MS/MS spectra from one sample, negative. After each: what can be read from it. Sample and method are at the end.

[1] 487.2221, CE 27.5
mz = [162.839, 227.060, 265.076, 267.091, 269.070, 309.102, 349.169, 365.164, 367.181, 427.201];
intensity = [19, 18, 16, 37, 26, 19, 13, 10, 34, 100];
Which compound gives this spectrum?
Neutral losses: C2H4O2 to 427.201. No formula scored well. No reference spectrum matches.

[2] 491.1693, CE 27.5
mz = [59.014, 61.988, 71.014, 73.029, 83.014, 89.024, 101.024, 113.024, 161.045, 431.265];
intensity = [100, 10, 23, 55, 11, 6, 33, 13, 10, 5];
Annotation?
Best ion formula, uncertain: C22H32ClO10-.
Annotated peaks: 59.014 = C2H3O2-; 71.014 = C3H3O2-; 73.029 = C3H5O2-; 83.014 = C4H3O2-; 89.024 = C3H5O3-; 101.024 = C4H5O3-; 113.024 = C5H5O3-; 161.045 = C6H9O5-

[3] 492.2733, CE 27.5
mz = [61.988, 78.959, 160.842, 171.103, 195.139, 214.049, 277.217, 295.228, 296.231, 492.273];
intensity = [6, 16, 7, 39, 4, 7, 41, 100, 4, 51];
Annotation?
Tentatively the lipid LPE 18:2;O (C23H44NO8P, [M-H]-).
Annotated peaks: 78.959 = O3P-; 171.103 = C9H15O3-; 195.139 = C12H19O2-; 214.049 = C5H13NO6P-; 277.217 = C18H29O2-; 295.228 = C18H31O3- (C5H12NO5P lost); 492.273 = C23H43NO8P- precursor

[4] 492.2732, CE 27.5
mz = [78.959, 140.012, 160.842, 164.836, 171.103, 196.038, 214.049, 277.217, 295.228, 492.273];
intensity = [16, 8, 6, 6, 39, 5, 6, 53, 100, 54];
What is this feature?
Ranked ion formulas (unconfirmed): C23H43NO8P- 0.85. If right, neutral C23H44NO8P, [M-H]-. Assuming C23H43NO8P-: main product ions: 295.228 C18H31O3-, 277.217 C18H29O2-, 214.049 C5H13NO6P-, 196.038 C5H11NO5P-, 171.103 C9H15O3-, 140.012 C2H7NO4P-, 78.959 O3P-. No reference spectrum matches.

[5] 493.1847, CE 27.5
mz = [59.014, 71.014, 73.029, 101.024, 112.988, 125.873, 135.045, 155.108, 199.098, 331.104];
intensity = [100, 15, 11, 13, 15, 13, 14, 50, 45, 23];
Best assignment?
By mass alone: 155.108 C9H15O2-, 101.024 C4H5O3-, 73.029 C3H5O2-, 71.014 C3H3O2-, 59.014 C2H3O2-. No formula scored well. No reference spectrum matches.

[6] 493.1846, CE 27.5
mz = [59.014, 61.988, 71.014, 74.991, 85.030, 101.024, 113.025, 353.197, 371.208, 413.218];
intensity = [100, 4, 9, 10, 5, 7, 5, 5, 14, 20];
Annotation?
Best ion formula, uncertain: C22H34ClO10-.
Structure candidates for C22H34O10 [M+Cl]-, most likely first: CC1=CC(=O)CC(C)(C)C1CCC(C)OC1OC(COC(=O)CC(=O)O)C(O)C(O)C1O, p=18%; none of these, p=82%
Annotated peaks: 59.014 = C2H3O2-; 71.014 = C3H3O2-; 85.030 = C4H5O2-; 101.024 = C4H5O3-; 113.025 = C5H5O3-; 353.197 = C19H29O6- (C3H5ClO4 lost); 371.208 = C19H31O7- (C3H3ClO3 lost); 413.218 = C21H33O8- (CHClO2 lost)

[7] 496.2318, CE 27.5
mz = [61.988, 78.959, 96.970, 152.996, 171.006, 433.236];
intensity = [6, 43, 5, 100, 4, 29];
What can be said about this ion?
C21H39NO10P-; most likely C21H40NO10P as [M-H]-. No structure assigned. Class: Glycerophospholipids.
Annotated peaks: 78.959 = O3P-; 96.970 = H2O4P-; 152.996 = C3H6O5P-

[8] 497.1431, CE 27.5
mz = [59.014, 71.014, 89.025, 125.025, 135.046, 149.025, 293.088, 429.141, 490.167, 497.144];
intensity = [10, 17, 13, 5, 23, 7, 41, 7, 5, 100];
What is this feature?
By mass alone: 125.025 C6H5O3-, 89.025 C3H5O3-, 71.014 C3H3O2-, 59.014 C2H3O2-. Possible markers: 89.025 (lactate). No formula scored well. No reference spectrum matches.

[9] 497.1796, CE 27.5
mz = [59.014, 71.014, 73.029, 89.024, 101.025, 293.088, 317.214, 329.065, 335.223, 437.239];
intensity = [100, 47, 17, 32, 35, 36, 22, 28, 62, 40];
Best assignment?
Probably not a sample metabolite as such: magnesium adduct ion, MgC18H35NO11S-.

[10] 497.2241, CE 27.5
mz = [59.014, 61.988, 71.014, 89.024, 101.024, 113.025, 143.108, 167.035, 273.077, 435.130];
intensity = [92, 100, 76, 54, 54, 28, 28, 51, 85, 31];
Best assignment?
The ion is C21H37O13-.
Annotated peaks: 59.014 = C2H3O2-; 71.014 = C3H3O2-; 89.024 = C3H5O3-; 101.024 = C4H5O3-; 113.025 = C5H5O3-; 143.108 = C8H15O2-; 167.035 = C8H7O4-; 273.077 = C15H13O5-

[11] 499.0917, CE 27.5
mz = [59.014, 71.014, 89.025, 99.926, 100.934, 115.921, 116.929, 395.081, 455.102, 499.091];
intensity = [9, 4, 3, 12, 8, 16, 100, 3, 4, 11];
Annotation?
Likely inorganic or metal-containing ion.

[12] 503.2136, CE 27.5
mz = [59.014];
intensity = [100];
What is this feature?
Best ion formula, uncertain: C23H35O12-.
Annotated peaks: 59.014 = C2H3O2-

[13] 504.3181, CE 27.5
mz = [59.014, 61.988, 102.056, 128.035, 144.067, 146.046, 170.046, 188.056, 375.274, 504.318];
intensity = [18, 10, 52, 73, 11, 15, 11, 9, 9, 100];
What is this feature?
By mass alone: 170.046 C7H8NO4-, 146.046 C5H8NO4-, 144.067 C6H10NO3-, 128.035 C5H6NO3-, 102.056 C4H8NO2-, 59.014 C2H3O2-. No formula scored well. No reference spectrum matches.

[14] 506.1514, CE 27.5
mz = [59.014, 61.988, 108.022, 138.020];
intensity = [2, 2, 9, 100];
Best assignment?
Best ion formula, uncertain: C20H28NO14-. Class: Benzene and substituted derivatives.
Annotated peaks: 138.020 = C6H4NO3-

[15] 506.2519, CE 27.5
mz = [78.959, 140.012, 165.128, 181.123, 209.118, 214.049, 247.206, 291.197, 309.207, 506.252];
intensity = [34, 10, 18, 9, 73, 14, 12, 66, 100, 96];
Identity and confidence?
Tentatively the lipid LPE 18:3;O2 (C23H42NO9P, [M-H]-).
Annotated peaks: 78.959 = O3P-; 140.012 = C2H7NO4P-; 165.128 = C11H17O-; 181.123 = C11H17O2-; 209.118 = C12H17O3-; 214.049 = C5H13NO6P-; 247.206 = C17H27O-; 291.197 = C18H27O3-; 309.207 = C18H29O4- (C5H12NO5P lost); 506.252 = C23H41NO9P- precursor

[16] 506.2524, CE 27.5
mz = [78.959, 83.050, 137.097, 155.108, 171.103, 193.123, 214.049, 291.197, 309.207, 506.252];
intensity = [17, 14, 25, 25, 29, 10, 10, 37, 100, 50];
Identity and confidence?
Tentatively the lipid LPE 18:3;O2 (C23H42NO9P, [M-H]-).
Annotated peaks: 78.959 = O3P-; 83.050 = C5H7O-; 137.097 = C9H13O-; 155.108 = C9H15O2-; 171.103 = C9H15O3-; 193.123 = C12H17O2-; 214.049 = C5H13NO6P-; 291.197 = C18H27O3-; 309.207 = C18H29O4- (C5H12NO5P lost); 506.252 = C23H41NO9P- precursor

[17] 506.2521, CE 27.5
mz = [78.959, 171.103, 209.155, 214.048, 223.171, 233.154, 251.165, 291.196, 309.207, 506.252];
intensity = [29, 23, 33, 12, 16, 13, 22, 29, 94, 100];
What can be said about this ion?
Tentatively the lipid LPE 18:3;O2 (C23H42NO9P, [M-H]-).
Annotated peaks: 78.959 = O3P-; 171.103 = C9H15O3-; 209.155 = C13H21O2-; 214.048 = C5H13NO6P-; 223.171 = C14H23O2-; 233.154 = C15H21O2-; 251.165 = C15H23O3-; 291.196 = C18H27O3-; 309.207 = C18H29O4- (C5H12NO5P lost); 506.252 = C23H41NO9P- precursor

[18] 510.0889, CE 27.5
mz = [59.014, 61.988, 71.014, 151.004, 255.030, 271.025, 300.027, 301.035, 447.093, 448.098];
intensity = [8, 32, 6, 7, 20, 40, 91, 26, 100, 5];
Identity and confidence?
Best ion formula, uncertain: C21H20NO14-.
Annotated peaks: 59.014 = C2H3O2-; 71.014 = C3H3O2-; 300.027 = C15H8O7-•; 301.035 = C15H9O7-

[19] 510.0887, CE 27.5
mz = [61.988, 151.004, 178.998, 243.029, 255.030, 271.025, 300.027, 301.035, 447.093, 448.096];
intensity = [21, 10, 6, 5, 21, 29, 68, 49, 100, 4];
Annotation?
Best ion formula, uncertain: C21H20NO14-.
Annotated peaks: 300.027 = C15H8O7-•; 301.035 = C15H9O7-

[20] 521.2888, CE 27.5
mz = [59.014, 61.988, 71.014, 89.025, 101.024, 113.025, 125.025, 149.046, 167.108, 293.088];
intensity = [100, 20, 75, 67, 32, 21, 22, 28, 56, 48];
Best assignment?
Ranked ion formulas (unconfirmed): C25H46O9P- 0.86. Assuming C25H46O9P-: assigned ions: 167.108 C10H15O2-, 149.046 C5H9O5-, 125.025 C6H5O3-, 113.025 C5H5O3-, 101.024 C4H5O3-, 89.025 C3H5O3-, 71.014 C3H3O2-, 59.014 C2H3O2-. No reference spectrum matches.

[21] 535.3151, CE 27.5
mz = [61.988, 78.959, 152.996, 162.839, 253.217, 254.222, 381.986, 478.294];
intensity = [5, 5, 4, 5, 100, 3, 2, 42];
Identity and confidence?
Ranked ion formulas (unconfirmed): C25H48N2O8P- 0.10. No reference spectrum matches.

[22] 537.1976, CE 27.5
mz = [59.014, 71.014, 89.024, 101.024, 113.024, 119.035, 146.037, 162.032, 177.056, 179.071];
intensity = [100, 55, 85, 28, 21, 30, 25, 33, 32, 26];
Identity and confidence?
Tentatively COc1cc(C(O)C(COC2OC(CO)C(O)C(O)C2O)Oc2ccc(C=CCO)cc2OC)ccc1O or a related isomer (C26H34O12, [M-H]-).
Annotated peaks: 59.014 = C2H3O2-; 71.014 = C3H3O2-; 89.024 = C3H5O3-; 101.024 = C4H5O3-; 113.024 = C5H5O3-; 119.035 = C4H7O4-; 146.037 = C9H6O2-•; 162.032 = C9H6O3-•; 177.056 = C10H9O3-; 179.071 = C10H11O3-

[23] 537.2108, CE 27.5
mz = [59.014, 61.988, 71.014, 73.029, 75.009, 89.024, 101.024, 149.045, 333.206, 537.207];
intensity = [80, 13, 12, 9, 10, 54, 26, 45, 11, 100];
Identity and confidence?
By mass alone: 101.024 C4H5O3-, 89.024 C3H5O3-, 75.009 C2H3O3-, 73.029 C3H5O2-, 71.014 C3H3O2-, 59.014 C2H3O2-. Possible markers: 89.024 (lactate). No formula scored well. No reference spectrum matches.

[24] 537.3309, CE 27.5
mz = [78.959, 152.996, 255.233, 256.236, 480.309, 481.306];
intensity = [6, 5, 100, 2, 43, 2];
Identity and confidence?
C25H50N2O8P-; most likely C25H51N2O8P as [M-H]-. No structure assigned. Class: Glycerophospholipids.
Structure candidates for C25H51N2O8P [M-H]-, most likely first: CCCCCCCCCCCCCCCC(=O)OCC(COP(=O)(O)OCCN(C)C)OC(=O)NC (in silico), p=15%; none of these, p=85%
Annotated peaks: 78.959 = O3P-; 152.996 = C3H6O5P-; 255.233 = C16H31O2-; 480.309 = C23H47NO7P- (C2H3NO lost)

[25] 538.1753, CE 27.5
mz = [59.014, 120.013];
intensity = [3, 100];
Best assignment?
Ranked ion formulas (unconfirmed): C25H32NO10S- 0.27. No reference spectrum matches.

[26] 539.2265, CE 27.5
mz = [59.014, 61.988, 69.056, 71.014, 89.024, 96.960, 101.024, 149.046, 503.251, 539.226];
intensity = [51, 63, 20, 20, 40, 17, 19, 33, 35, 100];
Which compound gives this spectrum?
Best ion formula, uncertain: C24H40ClO11-.
Annotated peaks: 59.014 = C2H3O2-; 71.014 = C3H3O2-; 89.024 = C3H5O3-; 101.024 = C4H5O3-; 149.046 = C5H9O5-; 503.251 = C24H39O11- (HCl lost); 539.226 = C24H40ClO11- precursor

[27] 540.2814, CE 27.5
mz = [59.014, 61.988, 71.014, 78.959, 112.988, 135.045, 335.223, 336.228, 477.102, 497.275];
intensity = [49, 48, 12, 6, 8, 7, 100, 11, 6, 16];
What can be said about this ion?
Ranked ion formulas (unconfirmed): C27H42NO10- 0.90. Assuming C27H42NO10-: fragments: 497.275 C26H41O9-, 335.223 C20H31O4-, 135.045 C8H7O2-, 112.988 C4HO4-, 71.014 C3H3O2-, 59.014 C2H3O2-. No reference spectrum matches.

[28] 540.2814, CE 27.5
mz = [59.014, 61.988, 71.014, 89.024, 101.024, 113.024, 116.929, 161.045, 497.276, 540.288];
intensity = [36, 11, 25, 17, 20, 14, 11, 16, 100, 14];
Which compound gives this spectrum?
Best ion formula, uncertain: C27H42NO10-.
Annotated peaks: 59.014 = C2H3O2-; 71.014 = C3H3O2-; 89.024 = C3H5O3-; 101.024 = C4H5O3-; 113.024 = C5H5O3-; 161.045 = C6H9O5-; 497.276 = C26H41O9- (HNCO lost); 540.288 = C27H42NO10- precursor

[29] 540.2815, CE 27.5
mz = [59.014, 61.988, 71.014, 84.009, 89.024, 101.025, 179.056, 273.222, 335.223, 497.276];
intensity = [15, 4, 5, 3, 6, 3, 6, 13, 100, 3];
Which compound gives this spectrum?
By mass alone: 89.024 C3H5O3-, 59.014 C2H3O2-. No formula scored well. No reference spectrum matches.

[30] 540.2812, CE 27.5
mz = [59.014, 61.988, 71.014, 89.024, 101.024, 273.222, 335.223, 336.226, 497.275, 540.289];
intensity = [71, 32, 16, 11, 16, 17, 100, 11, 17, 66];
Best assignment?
Neutral losses: HNCO to 497.275. Ranked ion formulas (unconfirmed): C27H42NO10- 0.88. Assuming C27H42NO10-: fragment formulas: 497.275 C26H41O9-, 335.223 C20H31O4-, 273.222 C19H29O-, 101.024 C4H5O3-, 89.024 C3H5O3-, 71.014 C3H3O2-, 59.014 C2H3O2-. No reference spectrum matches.

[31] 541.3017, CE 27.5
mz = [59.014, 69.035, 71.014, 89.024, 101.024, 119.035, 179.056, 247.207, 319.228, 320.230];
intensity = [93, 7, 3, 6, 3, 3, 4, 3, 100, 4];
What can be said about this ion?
C28H45O10-; most likely C26H42O8 as [M+CH3COO]-. No structure assigned.
Annotated peaks: 59.014 = C2H3O2-; 69.035 = C4H5O-; 89.024 = C3H5O3-; 319.228 = C20H31O3-

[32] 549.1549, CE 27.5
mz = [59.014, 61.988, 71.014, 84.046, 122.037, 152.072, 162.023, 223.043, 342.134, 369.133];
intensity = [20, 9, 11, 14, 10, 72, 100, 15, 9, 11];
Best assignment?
Ranked ion formulas (unconfirmed): C25H29N2O10S- 0.60. If right, neutral C25H30N2O10S, [M-H]-. Assuming C25H29N2O10S-: assigned ions: 342.134 C23H20NS-, 223.043 C11H11O3S-, 162.023 C5H8NO3S-, 152.072 C8H10NO2-, 84.046 C4H6NO-, 71.014 C3H3O2-, 59.014 C2H3O2-. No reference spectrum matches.

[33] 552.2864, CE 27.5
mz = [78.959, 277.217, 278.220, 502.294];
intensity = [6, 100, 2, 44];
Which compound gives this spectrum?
Tentatively the lipid LPC 18:3 (C26H48NO7P, [M+Cl]-).
Annotated peaks: 277.217 = C18H29O2-

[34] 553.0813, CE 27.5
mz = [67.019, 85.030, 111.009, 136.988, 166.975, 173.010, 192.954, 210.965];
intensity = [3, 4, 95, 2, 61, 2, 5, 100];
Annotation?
Likely inorganic or metal-containing ion.

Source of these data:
Species named by the depositors: Sagittaria trifolia
Instrument: Q Exactive
Title: Reference metabolome of Sagittaria trifolia, several tissues, redundant spectra removed
